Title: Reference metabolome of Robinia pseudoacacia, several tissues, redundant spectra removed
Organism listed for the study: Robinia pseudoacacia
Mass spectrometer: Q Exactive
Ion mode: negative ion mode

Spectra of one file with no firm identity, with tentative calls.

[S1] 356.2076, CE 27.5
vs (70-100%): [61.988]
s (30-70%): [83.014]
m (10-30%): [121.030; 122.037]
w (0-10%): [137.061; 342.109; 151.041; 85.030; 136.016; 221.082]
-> Tentative formulas, best first: C18H30NO6- 0.88. If C18H30NO6-: fragment formulas: 151.041 C8H7O3-, 137.061 C8H9O2-, 121.030 C7H5O2-, 85.030 C4H5O2-, 83.014 C4H3O2-.

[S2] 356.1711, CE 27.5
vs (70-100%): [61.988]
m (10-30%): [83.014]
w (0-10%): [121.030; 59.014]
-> Tentative composition C17H26NO7-. This spectrum alone may not be enough to confirm it.
Peak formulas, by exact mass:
  59.014 C2H3O2-
  83.014 C4H3O2-
  121.030 C7H5O2-

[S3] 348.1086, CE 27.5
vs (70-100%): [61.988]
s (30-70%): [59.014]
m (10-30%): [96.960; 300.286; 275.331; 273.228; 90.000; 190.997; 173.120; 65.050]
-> Tentative composition C17H18NO7-.
Peak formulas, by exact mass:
  59.014 C2H3O2-

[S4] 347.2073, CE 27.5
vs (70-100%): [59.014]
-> Ion C17H31O7-, likely [M-H]- of C17H32O7; structure open.
Peak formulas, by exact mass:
  59.014 C2H3O2-

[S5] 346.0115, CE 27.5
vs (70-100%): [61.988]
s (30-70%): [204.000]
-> No annotation.

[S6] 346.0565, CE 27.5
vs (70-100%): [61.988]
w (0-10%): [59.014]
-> Low-mass fragments fit 59.014 C2H3O2-. Tentative formulas, best first: C16H12NO8- 0.74.

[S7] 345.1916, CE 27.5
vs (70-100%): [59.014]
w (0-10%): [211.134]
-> Tentative composition C17H29O7-.
Peak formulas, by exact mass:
  59.014 C2H3O2-
  211.134 C12H19O3-

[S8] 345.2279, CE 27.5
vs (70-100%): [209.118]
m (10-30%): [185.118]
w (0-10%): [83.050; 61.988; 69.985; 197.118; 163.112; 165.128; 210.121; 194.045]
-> Ion formula C18H33O6-; adduct and structure open. Much of the strong signal is not assigned to this ion.

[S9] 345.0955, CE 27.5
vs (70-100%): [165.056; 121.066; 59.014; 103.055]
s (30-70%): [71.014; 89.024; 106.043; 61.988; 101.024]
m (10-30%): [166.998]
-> Low-mass fragments fit 121.066 C8H9O-, 103.055 C8H7-, 101.024 C4H5O3-, 89.024 C3H5O3-, 71.014 C3H3O2-, 59.014 C2H3O2-. Often a marker: 89.024 (lactate); isomers are possible.

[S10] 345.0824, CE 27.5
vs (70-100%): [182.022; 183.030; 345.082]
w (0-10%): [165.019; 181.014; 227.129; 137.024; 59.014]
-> Tentatively CC(=O)c1c(O)cc(O)c(O)c1OC1OC(CO)C(O)C(O)C1O or a related isomer (C14H18O10, [M-H]-).
Chance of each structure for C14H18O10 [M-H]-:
  CC(=O)c1c(O)cc(O)c(O)c1OC1OC(CO)C(O)C(O)C1O: 0.14
  CC(=O)c1c(O)cc(O)c(OC2OC(CO)C(O)C(O)C2O)c1O: 0.09
  CC(=O)c1c(OC2OC(CO)C(O)C(O)C2O)cc(O)c(O)c1O (in silico): 0.04
  something else: 0.73
Peak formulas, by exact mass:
  59.014 C2H3O2-
  137.024 C7H5O3-
  165.019 C8H5O4-
  181.014 C8H5O5-
  182.022 C8H6O5-•
  183.030 C8H7O5-
  345.082 C14H17O10- (precursor)

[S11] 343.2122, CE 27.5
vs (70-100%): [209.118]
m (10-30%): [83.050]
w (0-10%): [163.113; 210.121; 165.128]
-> Tentatively delta14-10-PhytoF, CCC(O)C=CC1OC(C(O)CCCCCCCC(=O)O)CC1O or a related isomer (C18H32O6, [M-H]-).
Chance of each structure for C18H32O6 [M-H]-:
  delta14-10-PhytoF, CCC(O)C=CC1OC(C(O)CCCCCCCC(=O)O)CC1O: 0.36
  FA 18:2+4O, CCC(O)C1CC(O)C(C=CC(O)CCCCCCCC(=O)O)O1: 0.06
  delta10-13-PhytoF, CCC1OC(C(O)C=CC(O)CCCCCCCC(=O)O)CC1O: 0.05
  delta14-9-PhytoF, CCC(O)C=CC(O)C1CC(O)C(CCCCCCCC(=O)O)O1: 0.04
  something else: 0.49
Peak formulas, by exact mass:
  83.050 C5H7O-
  163.113 C11H15O-
  165.128 C11H17O-
  209.118 C12H17O3-

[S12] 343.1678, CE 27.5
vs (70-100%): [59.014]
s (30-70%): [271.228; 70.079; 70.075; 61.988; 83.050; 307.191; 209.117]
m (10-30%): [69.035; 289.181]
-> Precursor loses HCl to 307.191. Low-mass fragments fit 83.050 C5H7O-, 69.035 C4H5O-, 59.014 C2H3O2-.

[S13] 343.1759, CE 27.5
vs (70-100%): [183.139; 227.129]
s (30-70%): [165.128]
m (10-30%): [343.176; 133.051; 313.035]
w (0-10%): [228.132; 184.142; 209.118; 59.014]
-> Tentative composition C17H27O7-.
Peak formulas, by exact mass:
  59.014 C2H3O2-
  133.051 C5H9O4-
  165.128 C11H17O-
  183.139 C11H19O2-
  209.118 C12H17O3-
  227.129 C12H19O4-
  343.176 C17H27O7- (precursor)

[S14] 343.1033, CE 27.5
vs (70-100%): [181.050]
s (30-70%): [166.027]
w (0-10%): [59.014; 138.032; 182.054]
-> Tentatively Annphenone, COc1cc(OC2OC(CO)C(O)C(O)C2O)cc(O)c1C(C)=O or a related isomer (C15H20O9, [M-H]-).
Chance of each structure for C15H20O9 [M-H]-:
  pleoside, COc1cc(O)c(C(C)=O)c(OC2OC(CO)C(O)C(O)C2O)c1: 0.07
  Annphenone, COc1cc(OC2OC(CO)C(O)C(O)C2O)cc(O)c1C(C)=O: 0.04
  something else: 0.89
Peak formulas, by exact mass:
  59.014 C2H3O2-
  166.027 C8H6O4-•
  181.050 C9H9O4-

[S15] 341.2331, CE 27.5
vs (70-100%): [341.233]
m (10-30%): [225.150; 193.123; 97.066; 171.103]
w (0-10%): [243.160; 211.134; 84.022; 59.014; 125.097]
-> A weak lead: FA 18:2;O3 methyl ester, C19H34O5, [M-H]-.
Peak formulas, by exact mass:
  59.014 C2H3O2-
  97.066 C6H9O-
  125.097 C8H13O-
  171.103 C9H15O3-
  193.123 C12H17O2-
  211.134 C12H19O3-
  225.150 C13H21O3-
  243.160 C13H23O4- (C6H10O lost)
  341.233 C19H33O5- (precursor)
